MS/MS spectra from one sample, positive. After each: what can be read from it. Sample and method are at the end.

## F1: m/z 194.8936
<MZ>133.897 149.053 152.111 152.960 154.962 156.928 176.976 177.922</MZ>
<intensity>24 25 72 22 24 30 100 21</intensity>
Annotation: Reads as inorganic or metal-containing ion. It comes off at 4.5 min.

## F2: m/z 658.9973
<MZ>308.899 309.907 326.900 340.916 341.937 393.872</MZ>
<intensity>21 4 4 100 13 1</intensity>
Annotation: Reads as inorganic or metal-containing ion. It comes off at 6.9 min.

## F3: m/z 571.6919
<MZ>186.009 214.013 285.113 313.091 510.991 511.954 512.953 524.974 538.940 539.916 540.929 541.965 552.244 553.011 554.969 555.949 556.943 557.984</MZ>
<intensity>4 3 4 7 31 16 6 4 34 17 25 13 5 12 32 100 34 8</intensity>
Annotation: Reads as inorganic or metal-containing ion. It comes off at 8.7 min.

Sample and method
Sample origin: Fungi
MS platform: amaZon X
Preparation in this study: Crude extracts of fungal strains in pure culture analysed by UPLC-ESI-MS/MS on an amaZon X ion trap.
Sample metadata: material: crude extract of pure fungal culture; method: UPLC-ESI-MS/MS, amaZon X; setting: root endosphere isolate
Project: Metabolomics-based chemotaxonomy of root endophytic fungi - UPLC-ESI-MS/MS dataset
Keywords: Endophytes, Fungi
